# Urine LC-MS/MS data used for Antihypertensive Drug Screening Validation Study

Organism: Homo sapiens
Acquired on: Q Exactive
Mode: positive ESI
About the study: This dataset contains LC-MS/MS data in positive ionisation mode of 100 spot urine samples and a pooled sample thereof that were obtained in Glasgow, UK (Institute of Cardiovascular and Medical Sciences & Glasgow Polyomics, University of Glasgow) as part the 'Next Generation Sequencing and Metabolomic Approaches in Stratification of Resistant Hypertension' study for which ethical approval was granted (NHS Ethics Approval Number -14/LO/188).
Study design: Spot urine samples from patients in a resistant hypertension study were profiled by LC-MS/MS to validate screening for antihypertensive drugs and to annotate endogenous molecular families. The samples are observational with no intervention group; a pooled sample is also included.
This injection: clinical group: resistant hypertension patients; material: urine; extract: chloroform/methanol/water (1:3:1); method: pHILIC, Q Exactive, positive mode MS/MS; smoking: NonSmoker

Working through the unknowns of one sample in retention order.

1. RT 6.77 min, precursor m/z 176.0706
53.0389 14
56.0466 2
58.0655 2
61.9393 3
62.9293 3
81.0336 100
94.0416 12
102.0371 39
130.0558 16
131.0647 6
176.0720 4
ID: By mass alone: 81.0336 C5H5O+, 53.0389 C4H5+.

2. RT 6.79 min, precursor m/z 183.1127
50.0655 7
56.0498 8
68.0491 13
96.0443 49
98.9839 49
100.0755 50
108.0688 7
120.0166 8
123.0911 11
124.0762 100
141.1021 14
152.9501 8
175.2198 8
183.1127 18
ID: By mass alone: 141.1021 C7H13N2O+, 124.0762 C7H10NO+, 100.0755 C5H10NO+, 96.0443 C5H6NO+, 68.0491 C4H6N+, 56.0498 C3H6N+.

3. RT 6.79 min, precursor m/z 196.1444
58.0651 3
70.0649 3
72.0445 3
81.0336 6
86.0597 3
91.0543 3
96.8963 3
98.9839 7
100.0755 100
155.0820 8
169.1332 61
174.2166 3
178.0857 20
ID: By mass alone: 169.1332 C9H17N2O+, 100.0755 C5H10NO+, 81.0336 C5H5O+.

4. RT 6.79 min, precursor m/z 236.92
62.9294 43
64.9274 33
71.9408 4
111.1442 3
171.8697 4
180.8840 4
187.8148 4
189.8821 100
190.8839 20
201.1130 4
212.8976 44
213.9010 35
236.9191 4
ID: Reads as inorganic or metal-containing ion.

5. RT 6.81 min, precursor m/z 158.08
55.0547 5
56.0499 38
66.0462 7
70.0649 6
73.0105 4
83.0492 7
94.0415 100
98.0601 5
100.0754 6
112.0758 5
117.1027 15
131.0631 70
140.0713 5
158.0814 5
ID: By mass alone: 112.0758 C6H10NO+, 100.0754 C5H10NO+, 98.0601 C5H8NO+, 83.0492 C5H7O+, 70.0649 C4H8N+, 56.0499 C3H6N+.

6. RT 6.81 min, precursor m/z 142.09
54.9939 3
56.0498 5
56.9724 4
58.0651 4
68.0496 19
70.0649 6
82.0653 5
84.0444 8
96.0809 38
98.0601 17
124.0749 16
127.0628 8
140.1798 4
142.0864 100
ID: Not annotated.

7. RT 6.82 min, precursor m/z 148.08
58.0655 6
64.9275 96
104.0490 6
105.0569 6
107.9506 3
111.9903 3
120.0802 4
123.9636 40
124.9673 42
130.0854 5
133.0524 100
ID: By mass alone: 58.0655 C3H8N+.

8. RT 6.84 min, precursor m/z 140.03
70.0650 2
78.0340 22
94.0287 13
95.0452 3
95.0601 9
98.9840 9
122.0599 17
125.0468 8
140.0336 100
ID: Unknown.
